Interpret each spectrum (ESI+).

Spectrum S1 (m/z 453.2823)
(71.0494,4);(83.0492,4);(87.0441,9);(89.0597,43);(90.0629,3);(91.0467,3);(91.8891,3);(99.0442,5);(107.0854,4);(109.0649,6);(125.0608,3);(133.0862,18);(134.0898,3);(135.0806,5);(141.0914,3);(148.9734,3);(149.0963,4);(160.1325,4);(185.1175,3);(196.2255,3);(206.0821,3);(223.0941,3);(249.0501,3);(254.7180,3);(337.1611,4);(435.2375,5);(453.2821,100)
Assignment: Low-mass fragments fit 149.0963 C10H13O+, 141.0914 C8H13O2+, 135.0806 C9H11O+, 133.0862 C6H13O3+, 109.0649 C7H9O+, 107.0854 C8H11+, 99.0442 C5H7O2+, 89.0597 C4H9O2+, 87.0441 C4H7O2+, 83.0492 C5H7O+, 71.0494 C4H7O+. Possible markers: 133.0862 (polyethylene glycol unit), 89.0597 (polyethylene glycol unit). Candidate ion formulas, none certain: C23H42NaO7+ (65% of fragment height). RT 3.1 min.

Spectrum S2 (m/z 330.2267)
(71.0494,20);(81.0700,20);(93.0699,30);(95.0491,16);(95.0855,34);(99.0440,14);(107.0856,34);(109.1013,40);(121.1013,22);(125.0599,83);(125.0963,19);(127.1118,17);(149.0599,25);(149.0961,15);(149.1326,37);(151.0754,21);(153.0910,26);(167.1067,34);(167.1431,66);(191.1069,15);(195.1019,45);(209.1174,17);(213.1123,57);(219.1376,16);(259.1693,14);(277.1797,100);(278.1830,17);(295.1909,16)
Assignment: Likely formula C17H28O5 ([M+NH4]+, ion C17H32NO5+). Estimated probability 0.90. RT 3.2 min.
Peaks:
m/z 71.0494 C4H7O+
m/z 81.0700 C6H9+
m/z 93.0699 C7H9+
m/z 95.0491 C6H7O+
m/z 95.0855 C7H11+
m/z 99.0440 C5H7O2+
m/z 107.0856 C8H11+
m/z 109.1013 C8H13+
m/z 121.1013 C9H13+
m/z 125.0599 C7H9O2+
m/z 125.0963 C8H13O+
m/z 127.1118 C8H15O+
m/z 149.0599 C9H9O2+ (C8H23NO3 lost)
m/z 149.0961 C10H13O+ (C7H19NO4 lost)
m/z 149.1326 C11H17+ (C6H15NO5 lost)
m/z 151.0754 C9H11O2+ (C8H21NO3 lost)
m/z 153.0910 C9H13O2+ (C8H19NO3 lost)
m/z 167.1067 C10H15O2+ (C7H17NO3 lost)
m/z 167.1431 C11H19O+ (C6H13NO4 lost)
m/z 213.1123 C11H17O4+ (C6H15NO lost)
m/z 219.1376 C14H19O2+ (C3H13NO3 lost)
m/z 259.1693 C17H23O2+ (H9NO3 lost)
m/z 277.1797 C17H25O3+ (2 H2O + NH3 lost)
m/z 295.1909 C17H27O4+ (H2O + NH3 lost)

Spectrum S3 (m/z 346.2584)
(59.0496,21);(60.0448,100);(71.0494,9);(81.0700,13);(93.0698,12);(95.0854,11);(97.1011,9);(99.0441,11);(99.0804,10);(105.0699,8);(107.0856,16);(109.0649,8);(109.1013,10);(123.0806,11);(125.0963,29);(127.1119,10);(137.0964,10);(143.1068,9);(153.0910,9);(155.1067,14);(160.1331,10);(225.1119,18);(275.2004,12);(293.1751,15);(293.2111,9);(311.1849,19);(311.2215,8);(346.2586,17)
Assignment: Ion formula probably C18H36NO5+. A better scan would help confirm this. Estimated probability 0.81. RT 3.3 min.
Peaks:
m/z 59.0496 C3H7O+
m/z 60.0448 C2H6NO+
m/z 71.0494 C4H7O+
m/z 81.0700 C6H9+
m/z 93.0698 C7H9+
m/z 95.0854 C7H11+
m/z 97.1011 C7H13+
m/z 99.0441 C5H7O2+
m/z 99.0804 C6H11O+
m/z 105.0699 C8H9+
m/z 107.0856 C8H11+
m/z 109.0649 C7H9O+
m/z 109.1013 C8H13+
m/z 123.0806 C8H11O+
m/z 125.0963 C8H13O+
m/z 127.1119 C8H15O+
m/z 137.0964 C9H13O+
m/z 143.1068 C8H15O2+
m/z 153.0910 C9H13O2+ (C9H23NO3 lost)
m/z 155.1067 C9H15O2+ (C9H21NO3 lost)
m/z 160.1331 C8H18NO2+ (C10H18O3 lost)
m/z 275.2004 C18H27O2+ (H9NO3 lost)
m/z 293.2111 C18H29O3+ (2 H2O + NH3 lost)
m/z 311.2215 C18H31O4+ (H2O + NH3 lost)
m/z 346.2586 C18H36NO5+ precursor

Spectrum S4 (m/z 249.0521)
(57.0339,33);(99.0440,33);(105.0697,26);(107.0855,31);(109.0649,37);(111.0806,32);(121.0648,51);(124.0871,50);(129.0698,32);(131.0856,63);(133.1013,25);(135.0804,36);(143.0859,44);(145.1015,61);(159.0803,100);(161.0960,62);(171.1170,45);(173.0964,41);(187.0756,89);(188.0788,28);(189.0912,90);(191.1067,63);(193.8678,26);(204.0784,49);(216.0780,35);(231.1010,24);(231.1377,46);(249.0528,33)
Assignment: Ion formula probably C11H14KO4+. A better scan would help confirm this. Estimated probability 0.76. RT 3.2 min.
Peaks:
m/z 57.0339 C3H5O+ (C8H9KO3 lost)
m/z 99.0440 C5H7O2+ (C6H7KO2 lost)
m/z 105.0697 C8H9+ (C3H5KO4 lost)
m/z 107.0855 C8H11+ (C3H3KO4 lost)
m/z 109.0649 C7H9O+ (C4H5KO3 lost)
m/z 111.0806 C7H11O+ (C4H3KO3 lost)
m/z 121.0648 C8H9O+ (C3H5KO3 lost)
m/z 129.0698 C10H9+ (CH5KO4 lost)
m/z 131.0856 C10H11+ (CH3KO4 lost)
m/z 135.0804 C9H11O+ (C2H3KO3 lost)
m/z 159.0803 C11H11O+ (H3KO3 lost)
m/z 249.0528 C11H14KO4+ precursor

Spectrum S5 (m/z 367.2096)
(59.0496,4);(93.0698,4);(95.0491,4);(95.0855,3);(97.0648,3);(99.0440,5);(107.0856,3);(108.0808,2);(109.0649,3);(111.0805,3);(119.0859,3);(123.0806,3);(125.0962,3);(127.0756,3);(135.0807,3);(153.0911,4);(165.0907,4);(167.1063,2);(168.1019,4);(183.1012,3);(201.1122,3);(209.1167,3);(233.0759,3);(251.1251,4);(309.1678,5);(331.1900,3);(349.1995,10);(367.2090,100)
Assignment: A weak lead: FA 18:2;O4, C18H32O6, [M+Na]+. Estimated probability 0.54. RT 3.1 min.
Peaks:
m/z 59.0496 C3H7O+
m/z 93.0698 C7H9+
m/z 95.0491 C6H7O+
m/z 95.0855 C7H11+
m/z 97.0648 C6H9O+
m/z 99.0440 C5H7O2+
m/z 107.0856 C8H11+
m/z 109.0649 C7H9O+
m/z 111.0805 C7H11O+
m/z 119.0859 C9H11+
m/z 123.0806 C8H11O+
m/z 125.0962 C8H13O+
m/z 127.0756 C7H11O2+
m/z 135.0807 C9H11O+
m/z 153.0911 C9H13O2+
m/z 165.0907 C10H13O2+
m/z 167.1063 C10H15O2+
m/z 183.1012 C10H15O3+ (C8H17NaO3 lost)
m/z 201.1122 C10H17O4+ (C8H15NaO2 lost)
m/z 209.1167 C12H17O3+ (C6H15NaO3 lost)
m/z 251.1251 C12H20NaO4+ (C6H12O2 lost)
m/z 309.1678 C15H26NaO5+ (C3H6O lost)
m/z 349.1995 C18H30NaO5+ (H2O lost)
m/z 367.2090 C18H32NaO6+ precursor

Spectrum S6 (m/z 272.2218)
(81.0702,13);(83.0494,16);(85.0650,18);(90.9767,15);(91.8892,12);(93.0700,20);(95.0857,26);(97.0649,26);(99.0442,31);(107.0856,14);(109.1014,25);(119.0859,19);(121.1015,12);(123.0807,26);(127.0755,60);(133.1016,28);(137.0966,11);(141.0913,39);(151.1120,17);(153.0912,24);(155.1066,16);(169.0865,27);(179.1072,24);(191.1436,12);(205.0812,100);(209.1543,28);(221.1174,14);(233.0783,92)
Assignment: Ion formula C15H30NO3+; adduct and structure open. A better scan would help confirm this. Estimated probability 0.91. RT 3.3 min.
Peaks:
m/z 81.0702 C6H9+ (C9H21NO3 lost)
m/z 83.0494 C5H7O+ (C10H23NO2 lost)
m/z 85.0650 C5H9O+ (C10H21NO2 lost)
m/z 93.0700 C7H9+ (C8H21NO3 lost)
m/z 95.0857 C7H11+ (C8H19NO3 lost)
m/z 97.0649 C6H9O+ (C9H21NO2 lost)
m/z 99.0442 C5H7O2+ (C10H23NO lost)
m/z 107.0856 C8H11+ (C7H19NO3 lost)
m/z 109.1014 C8H13+ (C7H17NO3 lost)
m/z 119.0859 C9H11+ (C6H19NO3 lost)
m/z 121.1015 C9H13+ (C6H17NO3 lost)
m/z 123.0807 C8H11O+ (C7H19NO2 lost)
m/z 127.0755 C7H11O2+ (C8H19NO lost)
m/z 133.1016 C10H13+ (C5H17NO3 lost)
m/z 137.0966 C9H13O+ (C6H17NO2 lost)
m/z 141.0913 C8H13O2+ (C7H17NO lost)
m/z 155.1066 C9H15O2+ (C6H15NO lost)
m/z 191.1436 C13H19O+ (C2H11NO2 lost)
m/z 209.1543 C13H21O2+ (C2H9NO lost)

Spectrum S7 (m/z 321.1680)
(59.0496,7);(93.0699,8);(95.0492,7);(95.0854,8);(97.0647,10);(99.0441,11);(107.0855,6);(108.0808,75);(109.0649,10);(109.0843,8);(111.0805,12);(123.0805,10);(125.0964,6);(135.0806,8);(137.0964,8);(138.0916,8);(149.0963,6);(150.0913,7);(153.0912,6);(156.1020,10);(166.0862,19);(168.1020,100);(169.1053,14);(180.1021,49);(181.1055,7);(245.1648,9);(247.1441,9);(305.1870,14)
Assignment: Low-mass fragments fit 168.1020 C9H14NO2+, 156.1020 C8H14NO2+, 153.0912 C9H13O2+, 150.0913 C9H12NO+, 149.0963 C10H13O+, 138.0916 C8H12NO+, 137.0964 C9H13O+, 135.0806 C9H11O+, 125.0964 C8H13O+, 123.0805 C8H11O+, 111.0805 C7H11O+, 109.0649 C7H9O+, 108.0808 C7H10N+, 107.0855 C8H11+, 99.0441 C5H7O2+, 97.0647 C6H9O+, 95.0854 C7H11+, 95.0492 C6H7O+, 93.0699 C7H9+, 59.0496 C3H7O+. RT 3.2 min.

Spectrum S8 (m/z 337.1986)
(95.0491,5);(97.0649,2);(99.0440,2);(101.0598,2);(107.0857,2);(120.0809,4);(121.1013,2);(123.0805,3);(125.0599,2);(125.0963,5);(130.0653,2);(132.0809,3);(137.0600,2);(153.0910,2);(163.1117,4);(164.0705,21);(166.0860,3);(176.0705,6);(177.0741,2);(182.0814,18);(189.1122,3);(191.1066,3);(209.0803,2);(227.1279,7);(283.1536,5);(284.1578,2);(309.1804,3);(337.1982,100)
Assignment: Low-mass fragments fit 137.0600 C8H9O2+, 132.0809 C9H10N+, 130.0653 C9H8N+, 125.0963 C8H13O+, 125.0599 C7H9O2+, 123.0805 C8H11O+, 121.1013 C9H13+, 120.0809 C8H10N+, 107.0857 C8H11+, 101.0598 C5H9O2+, 99.0440 C5H7O2+, 97.0649 C6H9O+, 95.0491 C6H7O+. Possible markers: 120.0809 (phenylalanine immonium). RT 3.1 min.

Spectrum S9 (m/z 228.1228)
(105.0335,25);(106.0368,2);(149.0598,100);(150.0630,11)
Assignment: [M+NH4]+ of C11H14O4, probably 2-(2-Hydroxyethoxy)ethyl benzoate, O=C(OCCOCCO)c1ccccc1. Likely class: Benzene and substituted derivatives. Estimated probability 0.82. RT 3.2 min.
Peaks:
m/z 105.0335 C7H5O+ benzoyl
m/z 149.0598 C9H9O2+ (*CCOC(=O)c1ccccc1)
Structure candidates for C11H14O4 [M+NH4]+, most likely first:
2-(2-Hydroxyethoxy)ethyl benzoate, O=C(OCCOCCO)c1ccccc1 (82%)
something else (18%)

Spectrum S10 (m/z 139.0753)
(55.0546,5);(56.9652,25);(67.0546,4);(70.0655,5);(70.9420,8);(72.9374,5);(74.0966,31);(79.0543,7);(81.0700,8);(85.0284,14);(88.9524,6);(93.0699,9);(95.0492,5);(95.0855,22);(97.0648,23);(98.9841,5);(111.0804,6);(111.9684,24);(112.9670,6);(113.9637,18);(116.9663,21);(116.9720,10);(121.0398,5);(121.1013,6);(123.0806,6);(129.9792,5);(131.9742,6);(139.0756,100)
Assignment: Neutral losses: C2H2O to 97.0648, CO2 to 95.0855, CH2O2 to 93.0699, C2H4O2 to 79.0543. Low-mass fragments fit 123.0806 C8H11O+, 111.0804 C7H11O+, 97.0648 C6H9O+, 95.0855 C7H11+, 95.0492 C6H7O+, 93.0699 C7H9+, 85.0284 C4H5O2+, 81.0700 C6H9+, 79.0543 C6H7+, 74.0966 C4H12N+, 70.0655 C4H8N+, 67.0546 C5H7+, 55.0546 C4H7+. Possible markers: 70.0655 (proline immonium). RT 3.2 min.

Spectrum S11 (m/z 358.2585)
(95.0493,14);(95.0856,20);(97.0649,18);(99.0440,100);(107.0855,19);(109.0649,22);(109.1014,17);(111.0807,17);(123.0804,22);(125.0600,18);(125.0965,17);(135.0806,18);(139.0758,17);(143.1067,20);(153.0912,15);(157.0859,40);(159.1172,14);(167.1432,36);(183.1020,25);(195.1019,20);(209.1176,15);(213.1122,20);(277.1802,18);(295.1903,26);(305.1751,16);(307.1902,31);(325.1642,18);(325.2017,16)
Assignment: Likely formula C19H32O5 ([M+NH4]+, ion C19H36NO5+). Estimated probability 0.84. RT 3.3 min.
Peaks:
m/z 95.0493 C6H7O+
m/z 95.0856 C7H11+
m/z 97.0649 C6H9O+
m/z 99.0440 C5H7O2+
m/z 107.0855 C8H11+
m/z 109.0649 C7H9O+
m/z 109.1014 C8H13+
m/z 111.0807 C7H11O+
m/z 123.0804 C8H11O+
m/z 125.0600 C7H9O2+
m/z 125.0965 C8H13O+
m/z 135.0806 C9H11O+
m/z 139.0758 C8H11O2+
m/z 143.1067 C8H15O2+
m/z 153.0912 C9H13O2+
m/z 157.0859 C8H13O3+
m/z 159.1172 C12H15+ (C7H21NO5 lost)
m/z 167.1432 C11H19O+ (C8H17NO4 lost)
m/z 183.1020 C10H15O3+ (C9H21NO2 lost)
m/z 195.1019 C11H15O3+ (C8H21NO2 lost)
m/z 213.1122 C11H17O4+ (C8H19NO lost)
m/z 277.1802 C17H25O3+ (C2H11NO2 lost)
m/z 295.1903 C17H27O4+ (C2H9NO lost)

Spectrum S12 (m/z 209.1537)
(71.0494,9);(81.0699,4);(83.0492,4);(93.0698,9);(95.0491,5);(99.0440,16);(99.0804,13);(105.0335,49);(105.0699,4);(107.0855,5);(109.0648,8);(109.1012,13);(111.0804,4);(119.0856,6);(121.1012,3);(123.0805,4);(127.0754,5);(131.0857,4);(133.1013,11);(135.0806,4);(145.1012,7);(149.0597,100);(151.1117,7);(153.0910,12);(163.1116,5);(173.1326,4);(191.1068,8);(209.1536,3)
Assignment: Likely formula C13H20O2 ([M+H]+, ion C13H21O2+). Estimated probability 0.88. RT 3.3 min.
Peaks:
m/z 71.0494 C4H7O+ (C9H14O lost)
m/z 83.0492 C5H7O+ (C8H14O lost)
m/z 93.0698 C7H9+ (C6H12O2 lost)
m/z 95.0491 C6H7O+ (C7H14O lost)
m/z 99.0440 C5H7O2+ (C8H14 lost)
m/z 99.0804 C6H11O+ (C7H10O lost)
m/z 105.0335 C7H5O+ (C6H16O lost)
m/z 105.0699 C8H9+ (C5H12O2 lost)
m/z 107.0855 C8H11+ (C5H10O2 lost)
m/z 109.0648 C7H9O+ (C6H12O lost)
m/z 109.1012 C8H13+ (C5H8O2 lost)
m/z 119.0856 C9H11+ (C4H10O2 lost)
m/z 127.0754 C7H11O2+ (C6H10 lost)
m/z 133.1013 C10H13+ (C3H8O2 lost)
m/z 145.1012 C11H13+ (C2H8O2 lost)
m/z 151.1117 C10H15O+ (C3H6O lost)
m/z 153.0910 C9H13O2+ (C4H8 lost)
m/z 163.1116 C11H15O+ (C2H6O lost)
m/z 209.1536 C13H21O2+ precursor

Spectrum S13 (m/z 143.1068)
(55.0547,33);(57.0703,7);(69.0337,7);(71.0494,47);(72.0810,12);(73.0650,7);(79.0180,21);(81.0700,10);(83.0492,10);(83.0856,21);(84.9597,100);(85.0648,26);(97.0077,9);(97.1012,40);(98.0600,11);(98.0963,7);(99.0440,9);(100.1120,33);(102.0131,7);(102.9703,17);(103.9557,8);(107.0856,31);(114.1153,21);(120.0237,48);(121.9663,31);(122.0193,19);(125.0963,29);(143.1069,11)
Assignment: Likely formula C8H14O2 ([M+H]+, ion C8H15O2+). Much of the strong signal is not assigned to this ion. RT 3.3 min.

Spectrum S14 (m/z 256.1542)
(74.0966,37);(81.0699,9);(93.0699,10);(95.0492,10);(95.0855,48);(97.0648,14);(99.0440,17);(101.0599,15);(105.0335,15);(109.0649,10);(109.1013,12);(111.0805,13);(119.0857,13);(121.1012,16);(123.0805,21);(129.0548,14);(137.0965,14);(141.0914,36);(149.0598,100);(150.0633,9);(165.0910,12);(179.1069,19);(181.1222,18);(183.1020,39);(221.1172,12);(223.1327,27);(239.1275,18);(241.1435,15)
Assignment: Ion formula C13H22NO4+; adduct and structure open. Likely class: Benzene and substituted derivatives. Estimated probability 0.98. RT 3.2 min.
Peaks:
m/z 81.0699 C6H9+ (C7H13NO4 lost)
m/z 93.0699 C7H9+ (C6H13NO4 lost)
m/z 95.0492 C6H7O+ (C7H15NO3 lost)
m/z 95.0855 C7H11+ (C6H11NO4 lost)
m/z 97.0648 C6H9O+ (C7H13NO3 lost)
m/z 99.0440 C5H7O2+ (C8H15NO2 lost)
m/z 101.0599 C5H9O2+ (C8H13NO2 lost)
m/z 105.0335 C7H5O+ (C6H17NO3 lost)
m/z 109.0649 C7H9O+ (C6H13NO3 lost)
m/z 109.1013 C8H13+ (C5H9NO4 lost)
m/z 111.0805 C7H11O+ (C6H11NO3 lost)
m/z 119.0857 C9H11+ (C4H11NO4 lost)
m/z 121.1012 C9H13+ (C4H9NO4 lost)
m/z 123.0805 C8H11O+ (C5H11NO3 lost)
m/z 129.0548 C6H9O3+ (C7H13NO lost)
m/z 137.0965 C9H13O+ (C4H9NO3 lost)
m/z 141.0914 C8H13O2+ (C5H9NO2 lost)
m/z 165.0910 C10H13O2+ (C3H9NO2 lost)
m/z 179.1069 C11H15O2+ (C2H7NO2 lost)
m/z 181.1222 C11H17O2+ (C2H5NO2 lost)
m/z 183.1020 C10H15O3+ (C3H7NO lost)
m/z 221.1172 C13H17O3+ (H2O + NH3 lost)
m/z 239.1275 C13H19O4+ (NH3 lost)

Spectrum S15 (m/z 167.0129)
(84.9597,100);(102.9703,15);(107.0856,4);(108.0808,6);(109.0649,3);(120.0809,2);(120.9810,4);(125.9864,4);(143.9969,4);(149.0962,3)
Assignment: Reads as inorganic or metal-containing ion. Estimated probability 0.80. RT 3.1 min.
